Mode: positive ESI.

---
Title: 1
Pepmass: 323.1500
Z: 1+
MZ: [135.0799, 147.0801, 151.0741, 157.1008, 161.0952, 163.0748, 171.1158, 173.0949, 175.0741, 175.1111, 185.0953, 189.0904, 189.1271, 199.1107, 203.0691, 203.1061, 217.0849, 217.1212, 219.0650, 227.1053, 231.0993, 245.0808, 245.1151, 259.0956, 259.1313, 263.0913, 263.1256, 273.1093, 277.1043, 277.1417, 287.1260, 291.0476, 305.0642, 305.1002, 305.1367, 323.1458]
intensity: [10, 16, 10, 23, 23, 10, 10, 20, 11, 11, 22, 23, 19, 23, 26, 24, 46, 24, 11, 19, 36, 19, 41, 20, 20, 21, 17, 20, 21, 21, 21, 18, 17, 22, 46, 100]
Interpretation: Likely metal adduct ion. Elutes at 4.8 min.

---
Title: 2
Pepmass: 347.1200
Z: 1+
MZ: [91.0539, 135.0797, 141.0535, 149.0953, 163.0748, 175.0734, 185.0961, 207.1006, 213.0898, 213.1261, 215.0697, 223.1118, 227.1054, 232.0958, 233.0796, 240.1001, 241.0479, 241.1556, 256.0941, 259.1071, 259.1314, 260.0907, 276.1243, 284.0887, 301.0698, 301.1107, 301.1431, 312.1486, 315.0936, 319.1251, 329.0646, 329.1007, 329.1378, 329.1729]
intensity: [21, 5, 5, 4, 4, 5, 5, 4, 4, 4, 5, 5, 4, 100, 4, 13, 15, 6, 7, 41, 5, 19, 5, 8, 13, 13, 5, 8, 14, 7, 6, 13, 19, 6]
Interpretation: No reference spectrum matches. Tentative formulas, best first: C15H20N2NaO6+ (61% of fragment height). Mass differences fit CH4O to 315.0936. Low-mass fragments fit 135.0797 C9H11O+, 91.0539 C7H7+. Elutes at 4.8 min.

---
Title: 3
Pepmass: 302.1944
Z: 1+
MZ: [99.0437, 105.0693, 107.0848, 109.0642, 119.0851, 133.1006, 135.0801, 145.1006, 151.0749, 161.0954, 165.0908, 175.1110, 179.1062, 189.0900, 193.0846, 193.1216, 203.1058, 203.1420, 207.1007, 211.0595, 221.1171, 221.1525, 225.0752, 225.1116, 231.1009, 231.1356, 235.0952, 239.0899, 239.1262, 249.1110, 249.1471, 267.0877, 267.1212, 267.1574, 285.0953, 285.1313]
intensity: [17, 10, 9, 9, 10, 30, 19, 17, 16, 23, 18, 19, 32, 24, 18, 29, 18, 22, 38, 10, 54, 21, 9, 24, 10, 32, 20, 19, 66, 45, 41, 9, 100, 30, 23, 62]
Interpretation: C15H28NO5+; most likely C15H24O5 as [M+NH4]+. No structure assigned. Elutes at 4.8 min.
Assigned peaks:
267.1574: C15H23O4+ loss of H2O + NH3
249.1471: C15H21O3+ loss of 2 H2O + NH3
239.1262: C13H19O4+ loss of C2H9NO
225.1116: C12H17O4+ loss of C3H11NO
221.1525: C14H21O2+ loss of CH7NO3
221.1171: C13H17O3+ loss of C2H11NO2
207.1007: C12H15O3+ loss of C3H13NO2
203.1420: C14H19O+ loss of CH9NO4
203.1058: C13H15O2+ loss of C2H13NO3
193.1216: C12H17O2+
189.0900: C12H13O2+
175.1110: C12H15O+
165.0908: C10H13O2+
161.0954: C11H13O+
151.0749: C9H11O2+
145.1006: C11H13+
135.0801: C9H11O+
133.1006: C10H13+
119.0851: C9H11+
109.0642: C7H9O+
107.0848: C8H11+
105.0693: C8H9+
99.0437: C5H7O2+

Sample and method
Source given for the study: environmental samples
Instrument: Q Exactive
Preparation in this study: Soil water solid phase extraction (PPL), eluted with methanol; reverse phase C18 LC-MS/MS, Q Exactive, positive electrospray.
Study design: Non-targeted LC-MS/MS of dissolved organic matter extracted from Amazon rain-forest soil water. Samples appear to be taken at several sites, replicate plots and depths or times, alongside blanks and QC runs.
Run details: method: C18 reverse phase, positive mode, Q Exactive; setting: Amazon rain-forest soil; extract: solid phase extraction (PPL), methanol; material: soil dissolved organic matter
Study: Soil DOM
